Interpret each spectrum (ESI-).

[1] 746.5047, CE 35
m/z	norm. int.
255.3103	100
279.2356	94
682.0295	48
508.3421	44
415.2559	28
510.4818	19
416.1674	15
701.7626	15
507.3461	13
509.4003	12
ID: Ion formula probably C40H74O10P-. The selected precursor is its M+1 isotope peak. RT 5428 s.

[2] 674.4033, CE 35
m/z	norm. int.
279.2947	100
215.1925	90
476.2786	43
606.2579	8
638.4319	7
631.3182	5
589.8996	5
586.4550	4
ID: Ion formula probably C34H61NO10P-. RT 5414 s.
Fragment ions: m/z 476.2786 C23H43NO7P-

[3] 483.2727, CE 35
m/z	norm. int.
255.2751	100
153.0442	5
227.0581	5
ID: Ion formula probably C22H44O9P-. A better scan would help confirm this. Some main peaks are unassigned, so the spectrum may be mixed. RT 5433 s.

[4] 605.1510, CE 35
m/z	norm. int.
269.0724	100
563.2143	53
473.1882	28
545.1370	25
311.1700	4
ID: Ion formula probably C28H29O15-. A better scan would help confirm this. Some main peaks are unassigned, so the spectrum may be mixed. RT 5422 s.

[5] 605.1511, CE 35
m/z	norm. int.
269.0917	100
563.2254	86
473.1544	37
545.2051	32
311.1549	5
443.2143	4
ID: Ion formula probably C28H29O15-. A better scan would help confirm this. Some main peaks are unassigned, so the spectrum may be mixed. RT 5393 s.

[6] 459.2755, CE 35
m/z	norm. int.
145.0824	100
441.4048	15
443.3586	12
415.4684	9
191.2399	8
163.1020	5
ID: Ion formula probably C27H39O6-. A better scan would help confirm this. Some main peaks are unassigned, so the spectrum may be mixed. RT 5396 s.

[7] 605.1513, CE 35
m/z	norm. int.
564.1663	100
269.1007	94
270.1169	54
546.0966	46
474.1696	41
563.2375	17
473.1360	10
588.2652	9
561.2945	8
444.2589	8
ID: Ion formula probably C28H29O15-. A better scan would help confirm this. Some main peaks are unassigned, so the spectrum may be mixed. RT 5412 s.

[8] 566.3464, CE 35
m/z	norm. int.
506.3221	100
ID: Ion formula probably C27H53NO9P-. A better scan would help confirm this. RT 5410 s.

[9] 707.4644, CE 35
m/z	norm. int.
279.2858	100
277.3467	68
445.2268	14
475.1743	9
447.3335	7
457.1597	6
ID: Ion formula probably C40H68O8P-. A better scan would help confirm this. Some main peaks are unassigned, so the spectrum may be mixed. RT 5428 s.

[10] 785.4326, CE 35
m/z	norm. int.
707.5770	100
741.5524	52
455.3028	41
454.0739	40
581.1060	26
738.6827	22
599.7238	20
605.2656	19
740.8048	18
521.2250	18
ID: Ion formula probably C40H65O15-. Some main peaks are unassigned, so the spectrum may be mixed. RT 5417 s.

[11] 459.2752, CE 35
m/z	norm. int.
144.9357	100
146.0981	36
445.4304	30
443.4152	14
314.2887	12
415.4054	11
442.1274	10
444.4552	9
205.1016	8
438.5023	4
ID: Ion formula probably C27H39O6-. A better scan would help confirm this. Some main peaks are unassigned, so the spectrum may be mixed. RT 5388 s.

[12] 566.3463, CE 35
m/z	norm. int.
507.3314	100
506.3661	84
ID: Ion formula probably C27H53NO9P-. A better scan would help confirm this. RT 5387 s.

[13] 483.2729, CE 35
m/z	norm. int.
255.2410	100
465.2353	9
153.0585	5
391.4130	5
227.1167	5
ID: Ion formula probably C22H44O9P-. A better scan would help confirm this. Some main peaks are unassigned, so the spectrum may be mixed. RT 5408 s.

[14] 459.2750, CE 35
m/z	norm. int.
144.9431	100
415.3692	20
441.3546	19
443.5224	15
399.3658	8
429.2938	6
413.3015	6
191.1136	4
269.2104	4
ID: Ion formula probably C27H39O6-. A better scan would help confirm this. Some main peaks are unassigned, so the spectrum may be mixed. RT 5399 s.

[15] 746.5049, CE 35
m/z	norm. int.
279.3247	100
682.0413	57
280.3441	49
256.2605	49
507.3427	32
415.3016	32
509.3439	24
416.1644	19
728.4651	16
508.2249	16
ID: Ion formula probably C40H74O10P-. The selected precursor is its M+1 isotope peak. RT 5405 s.

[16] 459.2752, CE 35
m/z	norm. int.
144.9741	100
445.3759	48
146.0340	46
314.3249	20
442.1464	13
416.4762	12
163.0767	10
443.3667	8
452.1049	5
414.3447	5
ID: Ion formula probably C27H39O6-. A better scan would help confirm this. Some main peaks are unassigned, so the spectrum may be mixed. RT 5385 s.

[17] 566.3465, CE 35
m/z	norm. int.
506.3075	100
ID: Ion formula probably C27H53NO9P-. A better scan would help confirm this. Some main peaks are unassigned, so the spectrum may be mixed. RT 5413 s.

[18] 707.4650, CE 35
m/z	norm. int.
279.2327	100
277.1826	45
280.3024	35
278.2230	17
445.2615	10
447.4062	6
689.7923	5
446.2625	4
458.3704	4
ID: [M-H]- of C40H69O8P; probably CCC=CCC=CCC=CCCCCCCCC(=O)OC(COC(=O)CCCCCCCC=CCC=CCCCCC)COP(=O)(O)OC or a near isomer. RT 5426 s.

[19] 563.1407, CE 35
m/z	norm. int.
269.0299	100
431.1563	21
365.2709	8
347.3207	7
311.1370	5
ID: Likely formula C26H28O14 ([M-H]-, ion C26H27O14-). A better scan would help confirm this. RT 5391 s.
Candidates for C26H28O14 [M-H]-, with the chance of each: Apiin, O=c1cc(-c2ccc(O)cc2)oc2cc(OC3OC(CO)C(O)C(O)C3OC3OCC(O)(CO)C3O)cc(O)c12: 0.16 | none of these: 0.84
Fragment ions: m/z 269.0299 C11H9O8-

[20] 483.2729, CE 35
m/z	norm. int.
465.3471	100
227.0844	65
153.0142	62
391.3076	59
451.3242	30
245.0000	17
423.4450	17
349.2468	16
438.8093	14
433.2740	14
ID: Ion formula probably C22H44O9P-. Some main peaks are unassigned, so the spectrum may be mixed. RT 5405 s.

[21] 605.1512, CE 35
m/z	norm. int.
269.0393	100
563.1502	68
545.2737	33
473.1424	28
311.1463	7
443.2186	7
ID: Ion formula probably C28H29O15-. A better scan would help confirm this. RT 5395 s.

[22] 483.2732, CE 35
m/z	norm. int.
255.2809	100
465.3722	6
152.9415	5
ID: Ion formula probably C22H44O9P-. A better scan would help confirm this. Some main peaks are unassigned, so the spectrum may be mixed. RT 5410 s.

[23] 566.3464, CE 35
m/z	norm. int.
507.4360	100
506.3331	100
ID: Ion formula probably C27H53NO9P-. A better scan would help confirm this. Some main peaks are unassigned, so the spectrum may be mixed. RT 5390 s.

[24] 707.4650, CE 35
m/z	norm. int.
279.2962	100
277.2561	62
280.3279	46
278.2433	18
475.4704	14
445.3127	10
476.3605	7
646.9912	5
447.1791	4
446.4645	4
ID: Ion formula probably C38H69NaO8P-. This ion alone may not settle the call. Some main peaks are unassigned, so the spectrum may be mixed. RT 5403 s.

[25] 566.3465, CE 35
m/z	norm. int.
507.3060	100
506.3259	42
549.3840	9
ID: Ion formula probably C27H53NO9P-. A better scan would help confirm this. RT 5414 s.

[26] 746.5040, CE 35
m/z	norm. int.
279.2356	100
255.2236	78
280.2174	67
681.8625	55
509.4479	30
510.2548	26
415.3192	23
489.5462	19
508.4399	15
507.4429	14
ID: Ion formula probably C40H74O10P-. The selected precursor is its M+1 isotope peak. RT 5402 s.

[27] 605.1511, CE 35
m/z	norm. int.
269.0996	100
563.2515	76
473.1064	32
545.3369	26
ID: Ion formula probably C28H29O15-. A better scan would help confirm this. RT 5416 s.

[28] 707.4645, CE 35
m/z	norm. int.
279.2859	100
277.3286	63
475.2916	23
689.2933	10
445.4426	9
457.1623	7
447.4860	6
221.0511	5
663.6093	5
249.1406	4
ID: Ion formula probably C38H69NaO8P-. This ion alone may not settle the call. Some main peaks are unassigned, so the spectrum may be mixed. RT 5404 s.

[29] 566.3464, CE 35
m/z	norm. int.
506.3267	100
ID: Ion formula probably C27H53NO9P-. A better scan would help confirm this. RT 5407 s.
Fragment ions: m/z 506.3267 C25H49NO7P- loss of C2H4O2

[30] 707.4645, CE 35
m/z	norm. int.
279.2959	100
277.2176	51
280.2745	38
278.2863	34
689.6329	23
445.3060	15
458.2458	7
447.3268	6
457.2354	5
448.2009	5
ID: Ion formula probably C38H69NaO8P-. This ion alone may not settle the call. Some main peaks are unassigned, so the spectrum may be mixed. RT 5406 s.

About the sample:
Listed for the study as a whole: Petroselinum crispum, blank sample
MS platform: LTQ-FT (Thermo Fisher Scientific)
This injection: tissue: shoot; cultivar: Paramount; treatment: greenhouse grown
Project: LC-MS analysis of parsley
